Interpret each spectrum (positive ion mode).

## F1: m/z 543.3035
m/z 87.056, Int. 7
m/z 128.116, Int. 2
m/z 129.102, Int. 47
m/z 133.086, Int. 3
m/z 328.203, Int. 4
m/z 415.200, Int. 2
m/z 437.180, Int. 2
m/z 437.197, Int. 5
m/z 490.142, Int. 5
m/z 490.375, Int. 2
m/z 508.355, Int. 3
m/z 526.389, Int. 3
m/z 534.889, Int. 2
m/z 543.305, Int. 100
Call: Low-mass fragments fit 133.086 C6H13O3+, 129.102 C6H13N2O+. Retention time: 0.7 min.

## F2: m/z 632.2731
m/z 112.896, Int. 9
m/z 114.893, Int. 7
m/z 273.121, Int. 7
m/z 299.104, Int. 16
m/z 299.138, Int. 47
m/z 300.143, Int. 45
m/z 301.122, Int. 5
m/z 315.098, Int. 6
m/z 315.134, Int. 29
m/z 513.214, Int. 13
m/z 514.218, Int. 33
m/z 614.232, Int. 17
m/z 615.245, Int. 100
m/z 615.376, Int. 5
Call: Ranked ion formulas (unconfirmed): C36H39N3NaO6+, score 0.10. Losses from the precursor: NH3 to 615.245. Retention time: 0.4 min.

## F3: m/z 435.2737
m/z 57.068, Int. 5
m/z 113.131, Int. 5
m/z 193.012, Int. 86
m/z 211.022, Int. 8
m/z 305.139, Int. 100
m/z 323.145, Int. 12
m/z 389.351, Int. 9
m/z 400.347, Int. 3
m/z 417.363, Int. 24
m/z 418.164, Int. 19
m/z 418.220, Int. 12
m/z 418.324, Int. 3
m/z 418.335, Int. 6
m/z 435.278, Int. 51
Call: Ranked ion formulas (unconfirmed): C25H39O6+, score 0.18. Retention time: 1.3 min.

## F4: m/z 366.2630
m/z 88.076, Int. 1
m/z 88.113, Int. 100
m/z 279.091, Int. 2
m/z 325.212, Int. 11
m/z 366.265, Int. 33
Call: Ion formula probably C21H36NO4+. Retention time: 1.9 min.
Assigned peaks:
  88.113 C5H14N+
  366.265 C21H36NO4+ (precursor)

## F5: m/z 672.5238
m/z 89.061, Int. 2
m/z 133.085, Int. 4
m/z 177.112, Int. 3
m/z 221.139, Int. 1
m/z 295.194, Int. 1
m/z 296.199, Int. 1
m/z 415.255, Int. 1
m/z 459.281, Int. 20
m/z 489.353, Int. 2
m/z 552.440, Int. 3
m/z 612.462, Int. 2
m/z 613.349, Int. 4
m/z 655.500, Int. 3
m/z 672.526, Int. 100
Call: C34H74NO11+; most likely C34H70O11 as [M+NH4]+. No structure assigned. Likely class: Organooxygen compounds. Retention time: 2.3 min.
Candidates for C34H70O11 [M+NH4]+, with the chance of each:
  CCCCCCCCCCCCCCOCCOCCOCCOCCOCCOCCOCCOCCOCCOCCO: 0.35
  CCCCCCCCCCCCC(C)OCCOCCOCCOCCOCCOCCOCCOCCOCCOCCO (in silico): 0.05
  something else: 0.60
Assigned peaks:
  133.085 C6H13O3+
  177.112 C8H17O4+
  221.139 C10H21O5+
  415.255 C18H39O10+
  459.281 C20H43O11+
  552.440 C33H60O6+•
  655.500 C34H71O11+ (loss of NH3)
  672.526 C34H74NO11+ (precursor)

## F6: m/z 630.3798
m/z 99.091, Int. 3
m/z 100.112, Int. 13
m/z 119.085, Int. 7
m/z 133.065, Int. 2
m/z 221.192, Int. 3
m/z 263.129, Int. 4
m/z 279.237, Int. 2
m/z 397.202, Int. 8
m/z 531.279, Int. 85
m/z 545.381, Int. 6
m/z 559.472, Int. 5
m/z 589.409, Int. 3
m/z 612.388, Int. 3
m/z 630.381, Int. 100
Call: Low-mass fragments fit 119.085 C9H11+, 100.112 C6H14N+. Retention time: 3.0 min.

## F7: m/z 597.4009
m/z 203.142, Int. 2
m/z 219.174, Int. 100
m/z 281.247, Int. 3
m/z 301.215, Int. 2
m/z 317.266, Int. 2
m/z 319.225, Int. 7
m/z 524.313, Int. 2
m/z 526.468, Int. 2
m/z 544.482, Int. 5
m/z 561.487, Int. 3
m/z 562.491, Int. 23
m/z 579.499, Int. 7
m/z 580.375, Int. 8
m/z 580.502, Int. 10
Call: Ranked ion formulas (unconfirmed): C34H53N4O5+, score 0.18. Retention time: 3.3 min.

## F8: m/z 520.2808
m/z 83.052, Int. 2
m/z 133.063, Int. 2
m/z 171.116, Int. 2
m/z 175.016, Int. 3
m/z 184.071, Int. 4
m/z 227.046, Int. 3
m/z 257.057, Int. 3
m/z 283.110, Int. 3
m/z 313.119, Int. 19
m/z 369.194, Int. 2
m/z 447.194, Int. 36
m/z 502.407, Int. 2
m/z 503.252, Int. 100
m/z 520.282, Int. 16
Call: Ranked ion formulas (unconfirmed): C25H43N3NaO5S+, score 0.15. Losses from the precursor: NH3 to 503.252. Retention time: 2.1 min.

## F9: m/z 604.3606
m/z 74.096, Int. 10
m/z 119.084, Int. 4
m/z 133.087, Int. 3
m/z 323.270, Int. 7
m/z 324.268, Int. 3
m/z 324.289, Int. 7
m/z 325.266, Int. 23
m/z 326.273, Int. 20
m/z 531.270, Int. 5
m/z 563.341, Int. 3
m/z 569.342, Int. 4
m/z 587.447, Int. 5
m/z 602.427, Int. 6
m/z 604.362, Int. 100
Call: Low-mass fragments fit 119.084 C9H11+, 74.096 C4H12N+. Retention time: 2.8 min.

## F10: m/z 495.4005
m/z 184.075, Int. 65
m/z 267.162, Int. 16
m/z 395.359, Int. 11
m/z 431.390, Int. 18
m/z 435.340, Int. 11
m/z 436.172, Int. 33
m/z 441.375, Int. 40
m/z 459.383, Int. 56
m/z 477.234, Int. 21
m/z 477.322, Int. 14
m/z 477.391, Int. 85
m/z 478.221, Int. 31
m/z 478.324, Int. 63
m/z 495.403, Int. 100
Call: Losses from the precursor: H2O to 477.391. Retention time: 1.5 min.

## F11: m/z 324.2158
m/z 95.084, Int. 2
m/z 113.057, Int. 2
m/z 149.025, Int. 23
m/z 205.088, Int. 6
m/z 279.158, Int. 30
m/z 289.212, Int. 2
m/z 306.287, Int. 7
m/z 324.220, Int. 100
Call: Ranked ion formulas (unconfirmed): C18H30NO4+, score 0.30. Losses from the precursor: C2H7N to 279.158. Retention time: 3.0 min.

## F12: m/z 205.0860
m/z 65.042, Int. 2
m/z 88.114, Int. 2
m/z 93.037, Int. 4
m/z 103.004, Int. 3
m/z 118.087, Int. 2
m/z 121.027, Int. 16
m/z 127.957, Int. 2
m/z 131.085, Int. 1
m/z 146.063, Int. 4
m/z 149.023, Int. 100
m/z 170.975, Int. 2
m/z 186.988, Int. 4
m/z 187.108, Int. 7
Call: [M+H-H2O]+ of C12H14O4, probably Monobutyl phthalate, CCCCOC(=O)c1ccccc1C(=O)O. Likely class: Benzene and substituted derivatives. This scan alone may not settle the call. Retention time: 1.3 min.
Candidates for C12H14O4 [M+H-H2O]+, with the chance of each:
  Monobutyl phthalate, CCCCOC(=O)c1ccccc1C(=O)O: 0.74
  something else: 0.26
Assigned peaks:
  149.023 C8H5O3+ (loss of C4H8)

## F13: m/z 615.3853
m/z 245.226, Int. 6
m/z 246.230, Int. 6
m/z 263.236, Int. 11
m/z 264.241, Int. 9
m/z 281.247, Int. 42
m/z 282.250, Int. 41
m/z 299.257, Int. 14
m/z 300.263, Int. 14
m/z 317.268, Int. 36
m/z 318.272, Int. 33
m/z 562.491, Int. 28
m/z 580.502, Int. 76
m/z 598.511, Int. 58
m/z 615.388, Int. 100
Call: The ion is C34H56NaO8+. Another ion of the same compound would help confirm this. Retention time: 3.1 min.

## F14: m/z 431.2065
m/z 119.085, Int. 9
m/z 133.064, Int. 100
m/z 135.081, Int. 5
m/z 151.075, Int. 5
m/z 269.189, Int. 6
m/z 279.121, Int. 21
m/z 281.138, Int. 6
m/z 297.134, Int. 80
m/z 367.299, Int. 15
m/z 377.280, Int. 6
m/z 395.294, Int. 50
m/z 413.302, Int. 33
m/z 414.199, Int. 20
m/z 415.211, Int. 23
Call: C24H31O7+; most likely C24H30O7 as [M+H]+. No structure assigned. This scan alone may not settle the call. Retention time: 0.7 min.
Assigned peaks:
  119.085 C9H11+
  133.064 C9H9O+
  135.081 C9H11O+
  151.075 C9H11O2+
  269.189 C19H25O+
  279.121 C15H19O5+
  281.138 C15H21O5+
  297.134 C15H21O6+

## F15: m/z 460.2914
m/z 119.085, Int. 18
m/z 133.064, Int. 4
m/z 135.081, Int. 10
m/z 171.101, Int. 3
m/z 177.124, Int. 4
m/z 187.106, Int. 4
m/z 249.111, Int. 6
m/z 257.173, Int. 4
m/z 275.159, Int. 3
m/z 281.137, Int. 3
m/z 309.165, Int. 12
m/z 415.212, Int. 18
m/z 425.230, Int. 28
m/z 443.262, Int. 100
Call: Low-mass fragments fit 135.081 C9H11O+, 119.085 C9H11+. Retention time: 1.0 min.

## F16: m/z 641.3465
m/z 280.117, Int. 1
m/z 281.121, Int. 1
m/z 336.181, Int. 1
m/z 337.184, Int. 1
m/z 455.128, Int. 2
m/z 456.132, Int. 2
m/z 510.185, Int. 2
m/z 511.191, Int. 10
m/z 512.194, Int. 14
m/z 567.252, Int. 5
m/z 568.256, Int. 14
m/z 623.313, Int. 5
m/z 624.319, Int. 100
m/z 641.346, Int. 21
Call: Ranked ion formulas (unconfirmed): C28H53N2O14+, score 0.16. Losses from the precursor: NH3 to 624.319. Retention time: 4.7 min.

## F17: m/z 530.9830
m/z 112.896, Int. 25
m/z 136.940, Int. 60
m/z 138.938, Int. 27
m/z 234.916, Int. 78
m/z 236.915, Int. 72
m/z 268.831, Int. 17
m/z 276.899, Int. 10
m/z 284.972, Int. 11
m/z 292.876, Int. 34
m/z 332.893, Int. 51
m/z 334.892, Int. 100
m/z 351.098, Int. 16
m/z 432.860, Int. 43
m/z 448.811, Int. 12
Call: Likely inorganic or metal-containing ion. Retention time: 0.4 min.

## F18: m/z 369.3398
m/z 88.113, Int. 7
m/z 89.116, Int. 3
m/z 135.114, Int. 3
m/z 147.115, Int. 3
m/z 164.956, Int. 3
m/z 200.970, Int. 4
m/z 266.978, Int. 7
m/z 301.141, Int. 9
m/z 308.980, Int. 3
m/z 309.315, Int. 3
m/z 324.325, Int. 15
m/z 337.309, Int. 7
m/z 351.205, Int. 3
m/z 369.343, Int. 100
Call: Unknown. Retention time: 5.0 min.

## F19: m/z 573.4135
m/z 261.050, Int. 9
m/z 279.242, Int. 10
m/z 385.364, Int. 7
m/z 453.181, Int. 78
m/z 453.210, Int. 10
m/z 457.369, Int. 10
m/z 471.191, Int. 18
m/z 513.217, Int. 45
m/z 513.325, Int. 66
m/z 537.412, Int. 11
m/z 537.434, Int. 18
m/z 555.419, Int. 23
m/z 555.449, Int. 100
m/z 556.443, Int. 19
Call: Losses from the precursor: HCl to 537.434. Retention time: 2.3 min.

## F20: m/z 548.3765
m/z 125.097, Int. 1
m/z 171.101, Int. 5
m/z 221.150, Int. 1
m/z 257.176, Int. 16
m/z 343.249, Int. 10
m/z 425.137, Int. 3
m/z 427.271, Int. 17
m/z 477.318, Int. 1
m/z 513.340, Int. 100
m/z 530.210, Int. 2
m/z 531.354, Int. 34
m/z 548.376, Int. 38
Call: C28H54NO9+; most likely C28H50O9 as [M+NH4]+. No structure assigned. Retention time: 0.5 min.
Assigned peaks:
  171.101 C9H15O3+
  257.176 C14H25O4+
  343.249 C19H35O5+
  513.340 C28H49O8+ (loss of H2O + NH3)
  531.354 C28H51O9+ (loss of NH3)
  548.376 C28H54NO9+ (precursor)

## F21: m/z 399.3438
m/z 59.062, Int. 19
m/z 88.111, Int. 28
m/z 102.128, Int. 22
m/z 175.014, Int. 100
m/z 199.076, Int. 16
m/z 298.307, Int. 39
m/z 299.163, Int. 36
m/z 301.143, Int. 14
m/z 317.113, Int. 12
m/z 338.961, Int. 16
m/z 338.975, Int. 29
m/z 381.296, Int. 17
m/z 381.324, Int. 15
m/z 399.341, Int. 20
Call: Low-mass fragments fit 102.128 C6H16N+, 88.111 C5H14N+. Retention time: 3.7 min.

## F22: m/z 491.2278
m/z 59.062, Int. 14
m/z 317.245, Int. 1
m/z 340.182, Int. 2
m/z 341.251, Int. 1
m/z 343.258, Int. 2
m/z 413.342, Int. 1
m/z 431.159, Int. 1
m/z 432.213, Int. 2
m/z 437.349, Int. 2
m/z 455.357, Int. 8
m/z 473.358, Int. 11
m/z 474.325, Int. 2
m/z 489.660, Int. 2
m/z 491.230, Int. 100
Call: No annotation. Retention time: 0.9 min.

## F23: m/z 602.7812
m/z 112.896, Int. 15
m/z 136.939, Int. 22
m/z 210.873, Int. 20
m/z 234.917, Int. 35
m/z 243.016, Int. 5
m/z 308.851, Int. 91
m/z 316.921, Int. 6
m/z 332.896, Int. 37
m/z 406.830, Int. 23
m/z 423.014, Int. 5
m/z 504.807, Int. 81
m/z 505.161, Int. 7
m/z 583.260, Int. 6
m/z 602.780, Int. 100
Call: Likely inorganic or metal-containing ion. Retention time: 0.4 min.

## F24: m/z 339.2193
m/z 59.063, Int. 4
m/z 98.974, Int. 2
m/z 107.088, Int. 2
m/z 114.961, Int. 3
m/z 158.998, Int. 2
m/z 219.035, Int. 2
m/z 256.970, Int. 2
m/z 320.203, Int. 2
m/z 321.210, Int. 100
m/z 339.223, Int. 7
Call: Likely metal adduct ion. Retention time: 2.4 min.

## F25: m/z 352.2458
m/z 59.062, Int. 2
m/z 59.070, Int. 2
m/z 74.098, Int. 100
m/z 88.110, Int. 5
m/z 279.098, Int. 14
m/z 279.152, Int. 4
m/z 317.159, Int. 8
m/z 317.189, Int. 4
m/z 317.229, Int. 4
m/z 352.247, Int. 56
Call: Ion formula probably C20H34NO4+. This scan alone may not settle the call. Retention time: 3.0 min.

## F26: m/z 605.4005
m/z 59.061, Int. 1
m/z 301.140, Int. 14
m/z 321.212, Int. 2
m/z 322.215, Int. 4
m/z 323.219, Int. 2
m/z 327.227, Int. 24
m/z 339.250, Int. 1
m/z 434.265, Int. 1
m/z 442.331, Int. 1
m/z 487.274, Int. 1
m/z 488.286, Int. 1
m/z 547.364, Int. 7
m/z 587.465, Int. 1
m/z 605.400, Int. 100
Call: Ion formula probably C30H62KO9+. Another ion of the same compound would help confirm this. Retention time: 2.4 min.
Assigned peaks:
  301.140 C13H26KO5+
  322.215 C19H30O4+•
  327.227 C17H36KO3+
  605.400 C30H62KO9+ (precursor)

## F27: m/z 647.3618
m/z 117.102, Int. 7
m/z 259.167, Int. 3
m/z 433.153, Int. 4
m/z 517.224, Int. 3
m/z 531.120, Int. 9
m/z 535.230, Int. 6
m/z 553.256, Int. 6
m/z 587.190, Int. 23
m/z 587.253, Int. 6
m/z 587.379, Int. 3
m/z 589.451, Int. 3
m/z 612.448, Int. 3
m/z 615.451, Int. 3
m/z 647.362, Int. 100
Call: Low-mass fragments fit 117.102 C5H13N2O+. Retention time: 2.2 min.

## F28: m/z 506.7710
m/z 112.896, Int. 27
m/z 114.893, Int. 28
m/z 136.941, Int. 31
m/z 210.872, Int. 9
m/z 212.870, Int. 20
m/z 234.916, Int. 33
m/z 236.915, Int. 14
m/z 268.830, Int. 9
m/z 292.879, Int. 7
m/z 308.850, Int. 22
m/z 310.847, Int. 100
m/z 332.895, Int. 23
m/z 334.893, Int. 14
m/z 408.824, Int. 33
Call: Likely inorganic or metal-containing ion. Retention time: 0.4 min.

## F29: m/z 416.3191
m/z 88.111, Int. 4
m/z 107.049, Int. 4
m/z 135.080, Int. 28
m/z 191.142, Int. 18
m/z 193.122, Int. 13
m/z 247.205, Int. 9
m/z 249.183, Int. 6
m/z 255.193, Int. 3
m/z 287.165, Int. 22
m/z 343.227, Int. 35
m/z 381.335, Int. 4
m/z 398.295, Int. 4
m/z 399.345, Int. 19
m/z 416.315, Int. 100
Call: Low-mass fragments fit 88.111 C5H14N+. Retention time: 4.3 min.

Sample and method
Method: reversed-phase LC-MS positive mode QTOF
Run type: pooled QC
Dataset: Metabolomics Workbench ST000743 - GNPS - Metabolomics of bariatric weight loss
